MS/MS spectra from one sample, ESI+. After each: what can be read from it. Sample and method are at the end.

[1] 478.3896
strong (>30%): 88.113 [C5H14N+]
medium (5-30%): 102.129 [C6H16N+] 301.782
Interpretation: Best ion formula, uncertain: C29H52NO4+. Estimated probability 0.84. Retention time: 12.7 min. Energy setting: 40.

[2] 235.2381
strong (>30%): 118.123 [C6H16NO+]
medium (5-30%): 76.076 [C3H10NO+] 86.097 [C5H12N+] 132.139 [C7H18NO+]
weak (<5%): 72.082 [C4H10N+]
Interpretation: Best ion formula, uncertain: C12H31N2O2+. This spectrum alone may not be enough to confirm it. Estimated probability 0.67. Retention time: 12.7 min. Energy setting: 40.

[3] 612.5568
strong (>30%): 55.055 [C4H7+] 57.071 [C4H9+] 81.071 [C6H9+] 88.113 95.086 [C7H11+] 102.129 301.797 339.290 341.305 577.517
Interpretation: The ion is C37H74NO5+. Estimated probability 1.00. Retention time: 12.7 min. Energy setting: 40.

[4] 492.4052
strong (>30%): 102.128
medium (5-30%): 74.097 82.066 85.102 [C6H13+] 88.113 113.060 [C6H9O2+] 116.024 301.786 360.777 373.338
Interpretation: Best ion formula, uncertain: C30H54NO4+. Estimated probability 0.74. Retention time: 12.7 min. Energy setting: 40.

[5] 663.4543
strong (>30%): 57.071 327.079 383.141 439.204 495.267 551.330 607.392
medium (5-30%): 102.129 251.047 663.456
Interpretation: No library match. No formula scored well. Low-mass fragments fit 102.129 C6H16N+. Retention time: 12.7 min. Energy setting: 40.

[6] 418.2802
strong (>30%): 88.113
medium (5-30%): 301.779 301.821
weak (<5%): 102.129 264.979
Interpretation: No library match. Ranked ion formulas (unconfirmed): C21H40NO7+ (54% of fragment height). Low-mass fragments fit 88.113 C5H14N+. Retention time: 12.7 min. Energy setting: 40.

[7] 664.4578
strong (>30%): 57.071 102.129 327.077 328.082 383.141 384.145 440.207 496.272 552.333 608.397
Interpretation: The ion is C42H64O4P+. The selected precursor is its M+1 isotope peak. Retention time: 12.7 min. Energy setting: 40.

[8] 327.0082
strong (>30%): 98.985
medium (5-30%): 174.992 [C3H9ClO4P+]
Interpretation: Best ion formula, uncertain: C9H19Cl3O4P+. Estimated probability 0.88. Retention time: 12.7 min. Energy setting: 40.
Candidates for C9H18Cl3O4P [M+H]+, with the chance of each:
  Tris(1-chloro-2-propyl)phosphate, CC(CCl)OP(=O)(OC(C)CCl)OC(C)CCl: 0.30
  Tris(2-chloropropyl) phosphate, CC(Cl)COP(=O)(OCC(C)Cl)OCC(C)Cl: 0.04
  none of these: 0.66

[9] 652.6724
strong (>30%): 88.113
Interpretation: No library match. Ranked ion formulas (unconfirmed): C41H86N3O2+ (62% of fragment height). Low-mass fragments fit 88.113 C5H14N+. Retention time: 12.7 min. Energy setting: 40.

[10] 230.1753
strong (>30%): 170.118 [C9H16NO2+]
medium (5-30%): 55.055 [C4H7+] 58.066 [C3H8N+] 83.086 [C6H11+] 97.102 [C7H13+] 107.086 [C8H11+] 125.096 [C8H13O+] 135.081 [C9H11O+] 142.123 [C8H16NO+] 153.091 [C9H13O2+]
Interpretation: C12H24NO3+; most likely C12H23NO3 as [M+H]+. No structure assigned. Class: Fatty Acyls. Estimated probability 0.78. Retention time: 12.7 min. Energy setting: 40.

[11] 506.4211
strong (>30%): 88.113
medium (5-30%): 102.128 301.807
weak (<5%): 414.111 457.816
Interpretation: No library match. Ranked ion formulas (unconfirmed): C31H56NO4+ (61% of fragment height). The first would be C31H55NO4 as [M+H]+. Under C31H56NO4+: fragments: 102.128 C6H16N+, 88.113 C5H14N+. Retention time: 12.7 min. Energy setting: 40.

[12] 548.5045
strong (>30%): 107.050 [C7H7O+] 149.060 [C9H9O2+]
medium (5-30%): 57.071 [C4H9+] 71.086 [C5H11+] 163.113 [C11H15O+] 167.071 [C9H11O3+] 419.353
weak (<5%): 102.128 219.175 [C15H23O+] 301.788
Interpretation: Likely Irganox 1076, CCCCCCCCCCCCCCCCCCOC(=O)CCc1cc(C(C)(C)C)c(O)c(C(C)(C)C)c1 or a close isomer (C35H62O3, [M+NH4]+). Estimated probability 0.82. Retention time: 12.7 min. Energy setting: 40.
Candidates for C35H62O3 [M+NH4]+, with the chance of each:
  Irganox 1076, CCCCCCCCCCCCCCCCCCOC(=O)CCc1cc(C(C)(C)C)c(O)c(C(C)(C)C)c1: 0.82
  none of these: 0.18

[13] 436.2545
strong (>30%): 113.060 [C6H9O2+]
medium (5-30%): 69.034 [C4H5O+]
Interpretation: Tentatively C=C(C)C(=O)OCCOCCOCCOCCOCCOCCOC(=O)C(=C)C or a related isomer (C20H34O9, [M+NH4]+). Class: Carboxylic acids and derivatives. Estimated probability 0.52. Retention time: 12.7 min. Energy setting: 40.
Candidates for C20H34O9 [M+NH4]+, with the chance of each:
  C=C(C)C(=O)OCCOCCOCCOCCOCCOCCOC(=O)C(=C)C: 0.37
  none of these: 0.63

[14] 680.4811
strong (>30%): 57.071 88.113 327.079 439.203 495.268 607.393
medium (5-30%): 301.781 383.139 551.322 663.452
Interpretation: The ion is C42H67NO4P+. This ion alone may not settle the call. Retention time: 12.7 min. Energy setting: 40.

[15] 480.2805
strong (>30%): 113.060 [C6H9O2+]
medium (5-30%): 69.034 [C4H5O+]
Interpretation: [M+NH4]+ of C22H38O10; best candidate, uncertain: C=C(C)C(=O)OCCOCCOCCOCCOCCOCCOCCOC(=O)C(=C)C. Estimated probability 0.55. Retention time: 12.7 min. Energy setting: 40.
Candidates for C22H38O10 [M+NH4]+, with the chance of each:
  C=C(C)C(=O)OCCOCCOCCOCCOCCOCCOCCOC(=O)C(=C)C: 0.55
  none of these: 0.45

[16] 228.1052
strong (>30%): 106.066 [C7H8N+] 186.058 228.105 [C11H18NO2S+ precursor]
medium (5-30%): 93.058 [C6H7N+•] 141.001 [C6H5O2S+] 168.048 170.027 [C7H8NO2S+]
weak (<5%): 53.039 [C4H5+] 95.050 [C6H7O+] 185.050
Interpretation: C11H18NO2S+; most likely C11H17NO2S as [M+H]+. No structure assigned. A better scan would help confirm this. Estimated probability 0.70. Retention time: 12.7 min. Energy setting: 40.
Candidates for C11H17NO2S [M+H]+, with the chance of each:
  N-(2-propan-2-ylsulfonylethyl)aniline, CC(C)S(=O)(=O)CCNc1ccccc1: 0.11
  none of these: 0.89

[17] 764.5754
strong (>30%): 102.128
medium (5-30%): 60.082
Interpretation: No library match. No formula scored well. Low-mass fragments fit 102.128 C6H16N+, 60.082 C3H10N+. Retention time: 12.8 min. Energy setting: 40.

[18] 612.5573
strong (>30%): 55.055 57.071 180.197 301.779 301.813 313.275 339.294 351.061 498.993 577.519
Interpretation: The ion is C37H74NO5+. A better scan would help confirm this. Much of the strong signal is not assigned to this ion. Retention time: 12.8 min. Energy setting: 40.

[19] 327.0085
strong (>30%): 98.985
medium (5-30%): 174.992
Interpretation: Best ion formula, uncertain: C9H19Cl3O4P+. Retention time: 12.8 min. Energy setting: 40.

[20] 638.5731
strong (>30%): 69.071 [C5H9+] 81.071 [C6H9+] 95.086 [C7H11+] 128.954 339.291 [C21H39O3+] 341.305 603.535
medium (5-30%): 57.035 [C3H5O+] 125.058 377.054
Interpretation: Best ion formula, uncertain: C39H76NO5+. Estimated probability 0.68. Retention time: 12.8 min. Energy setting: 40.

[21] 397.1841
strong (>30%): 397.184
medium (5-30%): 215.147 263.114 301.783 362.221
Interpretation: Best ion formula, uncertain: C18H30NaO8+. This ion alone may not settle the call. Retention time: 12.8 min. Energy setting: 40.

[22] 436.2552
strong (>30%): 113.060 [C6H9O2+]
medium (5-30%): 69.034 [C4H5O+] 164.921 301.789
weak (<5%): 300.897
Interpretation: Tentatively C=C(C)C(=O)OCCOCCOCCOCCOCCOCCOC(=O)C(=C)C or a related isomer (C20H34O9, [M+NH4]+). Class: Carboxylic acids and derivatives. Estimated probability 0.52. Retention time: 12.8 min. Energy setting: 40.
Candidates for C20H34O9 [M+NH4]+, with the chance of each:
  C=C(C)C(=O)OCCOCCOCCOCCOCCOCCOC(=O)C(=C)C: 0.36
  none of these: 0.64

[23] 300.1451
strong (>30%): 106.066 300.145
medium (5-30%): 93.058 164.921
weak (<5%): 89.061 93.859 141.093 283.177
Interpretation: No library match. Ranked ion formulas (unconfirmed): C14H22NO6+ (47% of fragment height). Low-mass fragments fit 106.066 C7H8N+. Retention time: 12.8 min. Energy setting: 40.

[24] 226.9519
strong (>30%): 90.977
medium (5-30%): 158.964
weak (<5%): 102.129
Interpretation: Probably not a sample metabolite as such: salt cluster ion, C3HO4F3Na3+. Estimated probability 0.97. Retention time: 12.8 min. Energy setting: 40.

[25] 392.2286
strong (>30%): 113.060 [C6H9O2+]
medium (5-30%): 69.034 [C4H5O+] 149.024 [C8H5O3+]
weak (<5%): 301.783
Interpretation: [M+NH4]+ of C18H30O8; best candidate, uncertain: C=C(C)C(=O)OCCOCCOCCOCCOCCOC(=O)C(=C)C. Estimated probability 0.68. Retention time: 12.8 min. Energy setting: 40.
Candidates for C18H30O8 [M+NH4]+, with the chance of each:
  C=C(C)C(=O)OCCOCCOCCOCCOCCOC(=O)C(=C)C: 0.68
  none of these: 0.32

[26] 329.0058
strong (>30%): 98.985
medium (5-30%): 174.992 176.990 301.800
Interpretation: Best ion formula, uncertain: C9H19Cl3O4P+. The selected precursor is its M+2 isotope peak. Estimated probability 0.76. Retention time: 12.8 min. Energy setting: 40.

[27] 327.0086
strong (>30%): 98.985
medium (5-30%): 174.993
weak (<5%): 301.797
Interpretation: Best ion formula, uncertain: C9H19Cl3O4P+. Estimated probability 0.88. Retention time: 12.8 min. Energy setting: 40.
Candidates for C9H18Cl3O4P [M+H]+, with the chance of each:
  Tris(1-chloro-2-propyl)phosphate, CC(CCl)OP(=O)(OC(C)CCl)OC(C)CCl: 0.30
  Tris(2-chloropropyl) phosphate, CC(Cl)COP(=O)(OCC(C)Cl)OCC(C)Cl: 0.04
  none of these: 0.66

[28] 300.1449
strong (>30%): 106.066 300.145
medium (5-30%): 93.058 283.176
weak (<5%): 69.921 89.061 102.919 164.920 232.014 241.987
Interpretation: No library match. Ranked ion formulas (unconfirmed): C14H22NO6+ (51% of fragment height). Low-mass fragments fit 106.066 C7H8N+, 89.061 C4H9O2+. Retention time: 12.9 min. Energy setting: 40.

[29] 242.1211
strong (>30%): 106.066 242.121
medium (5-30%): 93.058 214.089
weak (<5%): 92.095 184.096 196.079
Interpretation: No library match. Ranked ion formulas (unconfirmed): C12H20NO2S+ (54% of fragment height). The first would be C12H19NO2S as [M+H]+. Under C12H20NO2S+: main product ions: 196.079 C10H14NOS+, 106.066 C7H8N+. Retention time: 12.9 min. Energy setting: 40.

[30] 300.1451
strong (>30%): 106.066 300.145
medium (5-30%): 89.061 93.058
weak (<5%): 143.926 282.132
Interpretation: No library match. Ranked ion formulas (unconfirmed): C14H22NO6+ (77% of fragment height). The first would be C14H21NO6 as [M+H]+. Under C14H22NO6+: main product ions: 106.066 C7H8N+, 89.061 C4H9O2+. Retention time: 12.9 min. Energy setting: 40.

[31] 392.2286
strong (>30%): 113.060 [C6H9O2+]
medium (5-30%): 69.034 [C4H5O+] 301.791
weak (<5%): 149.024 [C8H5O3+]
Interpretation: Tentatively C=C(C)C(=O)OCCOCCOCCOCCOCCOC(=O)C(=C)C or a related isomer (C18H30O8, [M+NH4]+). Estimated probability 0.52. Retention time: 12.9 min. Energy setting: 40.
Candidates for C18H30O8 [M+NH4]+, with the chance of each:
  C=C(C)C(=O)OCCOCCOCCOCCOCCOC(=O)C(=C)C: 0.37
  none of these: 0.63

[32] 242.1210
strong (>30%): 106.066 [C7H8N+] 242.121 [C12H20NO2S+ precursor]
medium (5-30%): 196.079 [C10H14NOS+]
weak (<5%): 93.058 103.024 142.108 150.955 178.968 182.082
Interpretation: Best ion formula, uncertain: C12H20NO2S+. A better scan would help confirm this. Estimated probability 0.80. Retention time: 13.0 min. Energy setting: 40.

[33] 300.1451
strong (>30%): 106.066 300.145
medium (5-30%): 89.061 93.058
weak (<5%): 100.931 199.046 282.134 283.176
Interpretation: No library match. Ranked ion formulas (unconfirmed): C14H22NO6+ (63% of fragment height). The first would be C14H21NO6 as [M+H]+. Under C14H22NO6+: peaks explained: 106.066 C7H8N+, 89.061 C4H9O2+. Retention time: 13.0 min. Energy setting: 40.

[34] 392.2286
strong (>30%): 113.060 [C6H9O2+]
medium (5-30%): 69.034 [C4H5O+] 301.787
weak (<5%): 149.025 [C8H5O3+]
Interpretation: Tentatively C=C(C)C(=O)OCCOCCOCCOCCOCCOC(=O)C(=C)C or a related isomer (C18H30O8, [M+NH4]+). Estimated probability 0.52. Retention time: 13.0 min. Energy setting: 40.
Candidates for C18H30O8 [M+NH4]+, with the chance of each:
  C=C(C)C(=O)OCCOCCOCCOCCOCCOC(=O)C(=C)C: 0.37
  none of these: 0.63

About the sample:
Organism: Homo sapiens; Rickettsia parkeri
Acquired on: Thermo Q Exactive HF hybrid Orbitrap
Material: A549 cells
Treatment: Rickettsia parkeri infection
Time: 4 days
Strain: A549
Dataset: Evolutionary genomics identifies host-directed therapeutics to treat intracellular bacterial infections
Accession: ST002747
